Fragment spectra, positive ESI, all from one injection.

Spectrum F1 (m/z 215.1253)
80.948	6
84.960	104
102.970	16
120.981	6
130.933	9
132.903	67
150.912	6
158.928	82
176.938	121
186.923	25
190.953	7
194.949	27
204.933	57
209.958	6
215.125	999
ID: Reads as inorganic or metal-containing ion. Confidence 0.80.

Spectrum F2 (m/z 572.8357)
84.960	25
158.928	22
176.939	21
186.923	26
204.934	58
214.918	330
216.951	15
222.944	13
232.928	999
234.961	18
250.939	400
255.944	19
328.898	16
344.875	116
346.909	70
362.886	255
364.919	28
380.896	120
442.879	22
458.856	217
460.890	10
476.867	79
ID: Reads as inorganic or metal-containing ion. Confidence 0.80.

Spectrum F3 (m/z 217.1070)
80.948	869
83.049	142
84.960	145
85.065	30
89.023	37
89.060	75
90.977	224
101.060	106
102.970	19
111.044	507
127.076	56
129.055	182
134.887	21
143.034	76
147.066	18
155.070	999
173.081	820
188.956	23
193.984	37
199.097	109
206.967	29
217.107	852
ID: Ion C10H17O5+, likely [M+H]+ of C10H16O5; structure open. Confidence 0.77.
Ranked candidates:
- 29% Lactone G (AA-DEG), O=C1CCCCC(=O)OCCOCCO1 as [M+H]+
- 5% bis(2-hydroxyethyl) hexanedioate, O=C(CCCCC(=O)OCCO)OCCO as [M+H-H2O]+
- 66% not listed
Peak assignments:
- 83.049: C5H7O+
- 89.060: C4H9O2+
- 101.060: C5H9O2+
- 111.044: C6H7O2+
- 127.076: C7H11O2+
- 129.055: C6H9O3+
- 143.034: C6H7O4+
- 155.070: C8H11O3+
- 173.081: C8H13O4+
- 199.097: C10H15O4+
- 217.107: C10H17O5+ (precursor)

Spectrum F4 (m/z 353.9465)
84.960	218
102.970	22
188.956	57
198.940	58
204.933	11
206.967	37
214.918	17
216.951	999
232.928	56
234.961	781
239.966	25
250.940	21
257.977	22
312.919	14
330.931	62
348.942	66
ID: Reads as inorganic or metal-containing ion. Confidence 0.80.

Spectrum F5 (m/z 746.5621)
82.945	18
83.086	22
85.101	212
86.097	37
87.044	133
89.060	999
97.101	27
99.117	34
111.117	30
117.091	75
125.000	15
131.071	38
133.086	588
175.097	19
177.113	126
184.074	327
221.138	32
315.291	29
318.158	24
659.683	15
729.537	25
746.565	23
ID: Low-mass fragments fit 133.086 C6H13O3+, 117.091 C6H13O2+, 89.060 C4H9O2+, 87.044 C4H7O2+, 85.101 C6H13+.

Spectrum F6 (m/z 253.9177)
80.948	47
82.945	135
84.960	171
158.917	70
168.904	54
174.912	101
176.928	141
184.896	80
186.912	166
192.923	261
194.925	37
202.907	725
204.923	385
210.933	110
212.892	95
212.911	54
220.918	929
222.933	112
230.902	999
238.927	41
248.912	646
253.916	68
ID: Reads as inorganic or metal-containing ion. Confidence 0.80.

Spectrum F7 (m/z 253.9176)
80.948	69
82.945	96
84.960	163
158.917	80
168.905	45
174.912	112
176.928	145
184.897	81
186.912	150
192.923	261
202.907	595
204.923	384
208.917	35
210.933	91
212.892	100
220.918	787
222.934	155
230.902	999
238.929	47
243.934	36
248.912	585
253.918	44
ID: Reads as inorganic or metal-containing ion. Confidence 0.80.

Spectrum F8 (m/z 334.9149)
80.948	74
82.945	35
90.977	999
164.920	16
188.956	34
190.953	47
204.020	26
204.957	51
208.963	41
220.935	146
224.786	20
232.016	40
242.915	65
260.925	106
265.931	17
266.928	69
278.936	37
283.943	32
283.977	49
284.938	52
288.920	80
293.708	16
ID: Reads as inorganic or metal-containing ion. Confidence 0.80.

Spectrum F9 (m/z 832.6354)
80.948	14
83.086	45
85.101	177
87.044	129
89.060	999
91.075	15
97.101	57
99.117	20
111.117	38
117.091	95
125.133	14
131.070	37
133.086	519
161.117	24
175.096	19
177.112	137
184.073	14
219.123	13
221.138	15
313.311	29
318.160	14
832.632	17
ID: Tentatively CCCCCCCCCCCCCCCCOCCOCCOCCOCCOCCOCCOCCOCCOCCOCCOCCOCCOCCO or a related isomer (C42H86O14, [M+NH4]+). Likely class: Organooxygen compounds. Confidence 0.52.
Peak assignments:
- 83.086: C6H11+
- 85.101: C6H13+
- 87.044: C4H7O2+
- 89.060: C4H9O2+
- 97.101: C7H13+
- 117.091: C6H13O2+
- 133.086: C6H13O3+
- 177.112: C8H17O4+
- 832.632: C42H90NO14+ (precursor)

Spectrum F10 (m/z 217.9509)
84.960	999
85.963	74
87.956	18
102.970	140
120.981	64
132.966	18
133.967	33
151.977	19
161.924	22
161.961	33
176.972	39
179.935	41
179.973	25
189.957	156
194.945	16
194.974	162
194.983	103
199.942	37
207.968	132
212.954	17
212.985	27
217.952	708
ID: Reads as inorganic or metal-containing ion. Confidence 0.80.

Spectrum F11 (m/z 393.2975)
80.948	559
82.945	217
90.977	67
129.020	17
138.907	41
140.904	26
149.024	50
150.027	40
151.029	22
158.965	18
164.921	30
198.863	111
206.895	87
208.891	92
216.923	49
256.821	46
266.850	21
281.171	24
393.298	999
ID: Ion formula probably C22H42NaO4+. The call may need more than this one scan.

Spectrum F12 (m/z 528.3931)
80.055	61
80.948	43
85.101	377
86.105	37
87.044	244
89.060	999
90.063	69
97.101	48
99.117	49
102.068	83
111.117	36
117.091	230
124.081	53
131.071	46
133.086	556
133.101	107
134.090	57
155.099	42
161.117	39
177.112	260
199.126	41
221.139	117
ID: Low-mass fragments fit 133.101 C10H13+, 133.086 C6H13O3+, 117.091 C6H13O2+, 89.060 C4H9O2+, 87.044 C4H7O2+, 85.101 C6H13+.

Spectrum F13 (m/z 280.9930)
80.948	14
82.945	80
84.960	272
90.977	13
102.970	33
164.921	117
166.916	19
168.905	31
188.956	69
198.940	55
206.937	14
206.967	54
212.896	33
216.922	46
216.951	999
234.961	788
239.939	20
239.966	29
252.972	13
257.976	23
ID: Reads as inorganic or metal-containing ion. Confidence 0.80.

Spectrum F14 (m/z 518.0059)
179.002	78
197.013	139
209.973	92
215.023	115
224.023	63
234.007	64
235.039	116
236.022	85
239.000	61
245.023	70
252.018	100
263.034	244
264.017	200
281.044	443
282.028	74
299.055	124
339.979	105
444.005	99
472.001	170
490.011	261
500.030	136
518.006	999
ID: Reads as calcium adduct ion (CaC18H14N4O10S+). Confidence 0.54.

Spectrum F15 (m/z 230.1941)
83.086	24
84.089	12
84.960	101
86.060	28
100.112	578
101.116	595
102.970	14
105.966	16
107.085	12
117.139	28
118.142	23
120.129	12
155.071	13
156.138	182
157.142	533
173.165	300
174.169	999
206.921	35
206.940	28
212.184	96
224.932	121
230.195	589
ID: Composition C12H25N2O2+; not identified further. What was isolated is the M+1 isotope of that ion.

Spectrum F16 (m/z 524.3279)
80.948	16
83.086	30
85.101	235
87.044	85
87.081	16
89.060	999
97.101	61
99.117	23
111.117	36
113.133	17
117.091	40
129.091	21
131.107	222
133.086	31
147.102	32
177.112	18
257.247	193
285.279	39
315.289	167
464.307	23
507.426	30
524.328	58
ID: Tentatively 2,3-diacetyloxypropyl 9-acetyloxyoctadecanoate, CCCCCCCCCC(CCCCCCCC(=O)OCC(COC(C)=O)OC(C)=O)OC(C)=O or a related isomer (C27H48O8, [M+Na]+). What was isolated is the M+1 isotope of that ion. Confidence 0.51.

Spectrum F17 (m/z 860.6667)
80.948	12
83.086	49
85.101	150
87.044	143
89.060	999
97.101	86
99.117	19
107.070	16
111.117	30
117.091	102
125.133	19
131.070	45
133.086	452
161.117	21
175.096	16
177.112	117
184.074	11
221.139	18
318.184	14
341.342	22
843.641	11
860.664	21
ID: Tentatively CCCCCCCCCCCCCCCCCCOCCOCCOCCOCCOCCOCCOCCOCCOCCOCCOCCOCCOCCO or a related isomer (C44H90O14, [M+NH4]+). Likely class: Organooxygen compounds. Confidence 0.60.
Ranked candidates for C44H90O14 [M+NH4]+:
- 60% CCCCCCCCCCCCCCCCCCOCCOCCOCCOCCOCCOCCOCCOCCOCCOCCOCCOCCOCCO
- 40% not listed
Peak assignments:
- 83.086: C6H11+
- 85.101: C6H13+
- 87.044: C4H7O2+
- 89.060: C4H9O2+
- 97.101: C7H13+
- 117.091: C6H13O2+
- 131.070: C6H11O3+
- 133.086: C6H13O3+
- 177.112: C8H17O4+
- 860.664: C44H94NO14+ (precursor)

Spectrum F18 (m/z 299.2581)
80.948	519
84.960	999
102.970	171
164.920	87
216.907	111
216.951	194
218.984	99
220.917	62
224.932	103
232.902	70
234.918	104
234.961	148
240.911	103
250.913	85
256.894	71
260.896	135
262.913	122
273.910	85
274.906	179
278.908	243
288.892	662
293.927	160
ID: Ion formula probably C18H35O3+. Some main peaks are unassigned, so the spectrum may be mixed.

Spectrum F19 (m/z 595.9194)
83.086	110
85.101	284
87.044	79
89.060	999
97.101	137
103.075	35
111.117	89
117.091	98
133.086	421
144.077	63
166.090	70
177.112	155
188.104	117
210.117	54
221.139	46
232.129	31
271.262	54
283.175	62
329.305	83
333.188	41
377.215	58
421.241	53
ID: Low-mass fragments fit 144.077 C5H10N3O2+, 133.086 C6H13O3+, 117.091 C6H13O2+, 111.117 C8H15+, 97.101 C7H13+, 89.060 C4H9O2+, 87.044 C4H7O2+, 85.101 C6H13+, 83.086 C6H11+.

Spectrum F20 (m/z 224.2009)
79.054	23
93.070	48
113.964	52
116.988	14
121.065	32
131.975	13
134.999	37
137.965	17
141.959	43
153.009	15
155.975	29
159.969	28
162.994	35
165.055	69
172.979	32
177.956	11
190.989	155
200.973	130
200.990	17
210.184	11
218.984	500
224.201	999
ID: Ion formula probably C14H26NO+. The call may need more than this one scan.

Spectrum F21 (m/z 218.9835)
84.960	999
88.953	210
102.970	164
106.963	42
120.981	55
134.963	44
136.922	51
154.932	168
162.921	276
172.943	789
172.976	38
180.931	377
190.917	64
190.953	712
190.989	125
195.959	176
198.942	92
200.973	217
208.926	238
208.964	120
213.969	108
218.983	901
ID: Reads as inorganic or metal-containing ion. Confidence 0.80.

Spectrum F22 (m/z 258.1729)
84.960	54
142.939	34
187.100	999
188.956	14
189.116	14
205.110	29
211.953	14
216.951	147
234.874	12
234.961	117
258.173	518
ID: Tentatively 1-dipyrrolidin-1-ylphosphorylpyrrolidine, O=P(N1CCCC1)(N1CCCC1)N1CCCC1 or a related isomer (C12H24N3OP, [M+H]+). Likely class: Pyrrolidines. Confidence 0.51.
Ranked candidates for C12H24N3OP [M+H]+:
- 39% 1-dipyrrolidin-1-ylphosphorylpyrrolidine, O=P(N1CCCC1)(N1CCCC1)N1CCCC1
- 4% 1-dipyrrolidin-1-ylphosphanylpyrrolidin-2-ol, OC1CCCN1P(N1CCCC1)N1CCCC1
- 57% not listed
Peak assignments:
- 187.100: C8H16N2OP+
- 258.173: C12H25N3OP+ (precursor)

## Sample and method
Instrument: Q Exactive
Preparation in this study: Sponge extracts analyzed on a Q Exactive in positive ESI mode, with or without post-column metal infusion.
Method: positive mode, V/Ca/Mg infusion
Material: sponge extract
Data set: 06102022 QE pos-mode
Tags: sponge, metal, halogen
MassIVE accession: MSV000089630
